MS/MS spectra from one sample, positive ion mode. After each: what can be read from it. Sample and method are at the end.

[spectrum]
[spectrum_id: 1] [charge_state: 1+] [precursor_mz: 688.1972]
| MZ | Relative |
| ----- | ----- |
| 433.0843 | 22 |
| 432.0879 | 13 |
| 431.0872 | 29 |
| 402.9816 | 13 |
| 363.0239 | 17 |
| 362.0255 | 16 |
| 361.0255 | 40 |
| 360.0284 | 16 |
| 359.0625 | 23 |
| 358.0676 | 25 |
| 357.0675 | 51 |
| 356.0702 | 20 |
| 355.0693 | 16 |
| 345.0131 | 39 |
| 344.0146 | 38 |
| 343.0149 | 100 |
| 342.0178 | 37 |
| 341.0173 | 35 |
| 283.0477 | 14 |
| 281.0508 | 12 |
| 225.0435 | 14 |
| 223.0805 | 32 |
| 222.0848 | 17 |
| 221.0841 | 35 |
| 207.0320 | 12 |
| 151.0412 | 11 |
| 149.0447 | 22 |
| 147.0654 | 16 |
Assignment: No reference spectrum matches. Tentative formulas, best first: C34H35NNaO13+ (score 0.13, explains 100%). tR 22.0 min.

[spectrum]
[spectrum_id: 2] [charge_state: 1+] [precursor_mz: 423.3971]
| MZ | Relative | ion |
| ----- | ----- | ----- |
| 423.3975 | 100 | C31H51+ (precursor) |
| 299.2727 | 6 | C22H35+ |
| 285.2570 | 4 | C21H33+ |
| 271.2414 | 4 | C20H31+ |
| 259.2419 | 3 | C19H31+ |
| 257.2263 | 5 | C19H29+ |
| 245.2260 | 7 | C18H29+ |
| 231.2102 | 6 | C17H27+ |
| 219.2103 | 4 | C16H27+ |
| 217.1947 | 10 | C16H25+ |
| 205.1947 | 6 | C15H25+ |
| 203.1791 | 11 | C15H23+ |
| 191.1791 | 6 | C14H23+ |
| 189.1635 | 6 | C14H21+ |
| 177.1635 | 9 | C13H21+ |
| 175.1480 | 5 | C13H19+ |
| 163.1478 | 9 | C12H19+ |
| 161.1322 | 4 | C12H17+ |
| 149.1322 | 10 | C11H17+ |
| 147.1167 | 4 | C11H15+ |
| 137.1323 | 5 | C10H17+ |
| 135.1165 | 9 | C10H15+ |
| 133.1008 | 3 | C10H13+ |
| 123.1166 | 9 | C9H15+ |
| 121.1009 | 6 | C9H13+ |
| 109.1008 | 11 | C8H13+ |
| 107.0851 | 3 | C8H11+ |
| 95.0851 | 8 | C7H11+ |
Assignment: Tentative composition C31H51+. Estimated probability 0.81. tR 22.1 min.

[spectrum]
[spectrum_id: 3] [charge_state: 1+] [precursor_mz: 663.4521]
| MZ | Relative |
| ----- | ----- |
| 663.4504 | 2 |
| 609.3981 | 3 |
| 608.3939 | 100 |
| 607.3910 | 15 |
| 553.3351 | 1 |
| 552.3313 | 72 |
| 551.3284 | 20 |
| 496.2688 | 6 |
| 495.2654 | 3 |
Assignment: Likely formula C42H63O4P ([M+H]+, ion C42H64O4P+). tR 22.1 min.

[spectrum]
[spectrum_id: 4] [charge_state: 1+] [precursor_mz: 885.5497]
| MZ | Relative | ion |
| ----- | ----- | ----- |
| 885.5507 | 9 | C55H73N4O6+ (precursor) |
| 857.5559 | 10 | C54H73N4O5+ (CO lost) |
| 825.5290 | 2 |  |
| 607.2544 | 85 | C35H35N4O6+ |
| 606.2466 | 36 | C35H34N4O6+• |
| 579.2591 | 16 | C34H35N4O5+ |
| 575.2269 | 2 |  |
| 547.2328 | 100 | C33H31N4O4+ |
| 519.2394 | 1 |  |
Assignment: [M+H]+ of C55H72N4O6; a weak lead is Pheophytin-b, C=Cc1c(C)c2cc3nc(c4c5[nH]c(cc6nc(cc1[nH]2)C(C=O)=C6CC)c(C)c5C(=O)C4C(=O)OC)C(CCC(=O)OCC=C(C)CCCC(C)CCCC(C)CCCC(C)C)C3C or something close to it. Class: Tetrapyrroles and derivatives. Estimated probability 0.67. tR 22.1 min.
Structure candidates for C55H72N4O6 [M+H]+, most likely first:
- Pheophytin-b, C=Cc1c(C)c2cc3nc(c4c5[nH]c(cc6nc(cc1[nH]2)C(C=O)=C6CC)c(C)c5C(=O)C4C(=O)OC)C(CCC(=O)OCC=C(C)CCCC(C)CCCC(C)CCCC(C)C)C3C: 0.67
- other: 0.33

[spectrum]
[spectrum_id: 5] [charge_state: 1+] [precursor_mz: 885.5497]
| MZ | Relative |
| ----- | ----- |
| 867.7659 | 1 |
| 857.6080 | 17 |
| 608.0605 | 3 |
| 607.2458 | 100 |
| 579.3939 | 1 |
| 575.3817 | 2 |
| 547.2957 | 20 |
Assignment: Likely formula C55H72N4O6 ([M+H]+, ion C55H73N4O6+). Much of the strong signal is not assigned to this ion. tR 22.1 min.

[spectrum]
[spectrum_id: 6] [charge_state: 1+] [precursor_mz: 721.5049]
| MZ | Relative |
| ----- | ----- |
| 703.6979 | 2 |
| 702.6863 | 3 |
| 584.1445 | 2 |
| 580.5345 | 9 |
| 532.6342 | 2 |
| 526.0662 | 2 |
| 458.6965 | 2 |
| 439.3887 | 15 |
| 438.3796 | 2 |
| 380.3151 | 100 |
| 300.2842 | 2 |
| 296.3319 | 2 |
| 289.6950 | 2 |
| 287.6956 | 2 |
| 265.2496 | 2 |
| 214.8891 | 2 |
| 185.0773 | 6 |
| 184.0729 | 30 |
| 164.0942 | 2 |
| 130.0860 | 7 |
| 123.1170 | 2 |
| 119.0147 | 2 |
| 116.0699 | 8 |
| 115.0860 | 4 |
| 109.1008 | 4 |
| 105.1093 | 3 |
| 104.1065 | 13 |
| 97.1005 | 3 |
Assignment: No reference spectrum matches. No formula scored well. By mass alone: 130.0860 C6H12NO2+, 116.0699 C5H10NO2+, 104.1065 C5H14NO+. tR 22.1 min.

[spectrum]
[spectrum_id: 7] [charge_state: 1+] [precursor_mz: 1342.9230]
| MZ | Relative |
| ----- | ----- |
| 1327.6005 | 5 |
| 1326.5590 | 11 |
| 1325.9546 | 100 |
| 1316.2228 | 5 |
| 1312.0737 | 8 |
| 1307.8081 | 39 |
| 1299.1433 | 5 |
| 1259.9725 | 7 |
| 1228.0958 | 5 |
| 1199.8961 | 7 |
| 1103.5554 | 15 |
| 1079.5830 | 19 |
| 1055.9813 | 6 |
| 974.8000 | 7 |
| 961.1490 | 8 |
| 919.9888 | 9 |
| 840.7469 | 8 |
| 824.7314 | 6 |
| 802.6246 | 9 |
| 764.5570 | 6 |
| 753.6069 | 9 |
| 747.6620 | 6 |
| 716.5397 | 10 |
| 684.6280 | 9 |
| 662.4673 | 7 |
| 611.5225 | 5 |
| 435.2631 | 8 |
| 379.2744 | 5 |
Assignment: Tentative composition C84H130NO8P2+. Another ion of the same compound would help confirm this. Much of the strong signal is not assigned to this ion. tR 22.1 min.

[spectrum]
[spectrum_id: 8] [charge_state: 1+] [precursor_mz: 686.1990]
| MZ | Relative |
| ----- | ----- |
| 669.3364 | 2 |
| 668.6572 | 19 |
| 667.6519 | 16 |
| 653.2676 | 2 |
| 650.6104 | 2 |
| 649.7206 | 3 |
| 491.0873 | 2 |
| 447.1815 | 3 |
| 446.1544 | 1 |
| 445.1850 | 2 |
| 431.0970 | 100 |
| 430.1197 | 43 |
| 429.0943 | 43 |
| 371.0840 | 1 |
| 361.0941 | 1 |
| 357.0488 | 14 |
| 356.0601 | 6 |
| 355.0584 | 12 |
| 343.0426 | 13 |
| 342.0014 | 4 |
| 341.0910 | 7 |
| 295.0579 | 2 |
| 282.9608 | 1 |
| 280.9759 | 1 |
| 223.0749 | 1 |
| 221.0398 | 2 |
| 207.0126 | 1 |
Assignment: Reads as siloxane background ion. A better scan would help confirm this. Estimated probability 0.93. tR 22.2 min.

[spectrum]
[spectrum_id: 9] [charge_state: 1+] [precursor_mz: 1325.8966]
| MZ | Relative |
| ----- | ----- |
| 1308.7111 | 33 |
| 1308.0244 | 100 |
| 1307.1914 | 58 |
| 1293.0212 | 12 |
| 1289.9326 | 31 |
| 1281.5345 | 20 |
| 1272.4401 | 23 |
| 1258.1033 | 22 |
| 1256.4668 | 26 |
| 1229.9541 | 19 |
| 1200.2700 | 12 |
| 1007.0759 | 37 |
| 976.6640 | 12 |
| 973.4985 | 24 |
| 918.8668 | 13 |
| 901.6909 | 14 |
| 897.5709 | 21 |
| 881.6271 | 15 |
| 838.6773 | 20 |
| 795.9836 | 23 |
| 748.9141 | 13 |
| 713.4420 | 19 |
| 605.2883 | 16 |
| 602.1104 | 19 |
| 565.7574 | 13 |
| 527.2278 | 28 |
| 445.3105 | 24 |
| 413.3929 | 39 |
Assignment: Tentative composition C84H127O8P2+. Another ion of the same compound would help confirm this. tR 22.2 min.

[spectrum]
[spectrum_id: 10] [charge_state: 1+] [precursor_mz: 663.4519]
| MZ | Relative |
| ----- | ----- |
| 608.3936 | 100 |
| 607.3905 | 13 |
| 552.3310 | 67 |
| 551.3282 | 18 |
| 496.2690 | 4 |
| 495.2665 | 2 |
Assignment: Likely formula C42H63O4P ([M+H]+, ion C42H64O4P+). tR 22.2 min.

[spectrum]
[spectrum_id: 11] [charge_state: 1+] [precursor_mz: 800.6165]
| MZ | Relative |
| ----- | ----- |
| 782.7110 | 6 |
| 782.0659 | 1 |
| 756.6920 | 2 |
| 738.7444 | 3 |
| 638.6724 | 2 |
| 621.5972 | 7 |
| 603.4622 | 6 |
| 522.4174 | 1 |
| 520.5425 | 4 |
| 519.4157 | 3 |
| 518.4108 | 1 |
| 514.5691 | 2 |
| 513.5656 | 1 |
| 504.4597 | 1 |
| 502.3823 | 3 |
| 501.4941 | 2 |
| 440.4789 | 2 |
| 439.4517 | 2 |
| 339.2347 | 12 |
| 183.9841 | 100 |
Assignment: Tentative composition C45H87NO8P+. A better scan would help confirm this. Much of the strong signal is not assigned to this ion. tR 22.3 min.

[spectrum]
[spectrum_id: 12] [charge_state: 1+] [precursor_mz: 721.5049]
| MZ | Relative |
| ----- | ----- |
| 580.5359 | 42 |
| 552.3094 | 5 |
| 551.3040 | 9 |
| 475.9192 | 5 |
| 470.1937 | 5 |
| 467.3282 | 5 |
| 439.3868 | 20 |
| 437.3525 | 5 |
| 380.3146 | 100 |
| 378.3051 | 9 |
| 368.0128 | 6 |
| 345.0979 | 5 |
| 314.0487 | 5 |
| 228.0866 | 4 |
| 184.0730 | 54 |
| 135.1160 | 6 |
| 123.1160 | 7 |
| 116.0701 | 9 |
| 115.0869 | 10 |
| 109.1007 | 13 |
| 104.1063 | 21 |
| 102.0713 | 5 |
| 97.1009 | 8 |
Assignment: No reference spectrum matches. No formula scored well. By mass alone: 135.1160 C10H15+, 123.1160 C9H15+, 116.0701 C5H10NO2+, 115.0869 C5H11N2O+, 109.1007 C8H13+, 104.1063 C5H14NO+, 97.1009 C7H13+. tR 22.3 min.

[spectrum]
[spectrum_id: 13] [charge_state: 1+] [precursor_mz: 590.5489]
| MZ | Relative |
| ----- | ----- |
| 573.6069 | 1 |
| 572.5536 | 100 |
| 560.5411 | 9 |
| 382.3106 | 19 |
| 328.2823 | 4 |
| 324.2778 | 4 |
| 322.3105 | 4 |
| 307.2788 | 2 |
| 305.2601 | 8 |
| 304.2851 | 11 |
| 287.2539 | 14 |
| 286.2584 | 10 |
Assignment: The ion is C38H72NO3+. A better scan would help confirm this. Much of the strong signal is not assigned to this ion. tR 22.3 min.

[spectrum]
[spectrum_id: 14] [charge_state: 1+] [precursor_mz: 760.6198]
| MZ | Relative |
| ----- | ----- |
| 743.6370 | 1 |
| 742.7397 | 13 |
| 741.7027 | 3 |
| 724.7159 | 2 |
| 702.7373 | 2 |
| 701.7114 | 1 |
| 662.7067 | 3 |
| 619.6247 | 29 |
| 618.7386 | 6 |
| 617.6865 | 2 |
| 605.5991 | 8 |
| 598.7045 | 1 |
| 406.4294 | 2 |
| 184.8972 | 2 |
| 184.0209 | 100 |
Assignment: Tentative composition C43H87NO7P+. A better scan would help confirm this. Much of the strong signal is not assigned to this ion. tR 22.3 min.

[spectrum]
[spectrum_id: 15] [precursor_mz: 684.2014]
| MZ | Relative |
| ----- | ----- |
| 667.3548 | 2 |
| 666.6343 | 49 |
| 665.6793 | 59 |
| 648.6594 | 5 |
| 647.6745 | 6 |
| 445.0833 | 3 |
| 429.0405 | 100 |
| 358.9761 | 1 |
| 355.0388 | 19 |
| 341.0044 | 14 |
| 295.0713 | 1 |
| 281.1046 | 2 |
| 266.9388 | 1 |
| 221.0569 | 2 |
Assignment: Reads as siloxane background ion. A better scan would help confirm this. Estimated probability 0.93. tR 22.3 min.

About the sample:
Source given for the study: soil microbial community
Instrument: LTQ Orbitrap Velos Pro
Time: 180 min after wet-up
Material: arid grassland soil
Method: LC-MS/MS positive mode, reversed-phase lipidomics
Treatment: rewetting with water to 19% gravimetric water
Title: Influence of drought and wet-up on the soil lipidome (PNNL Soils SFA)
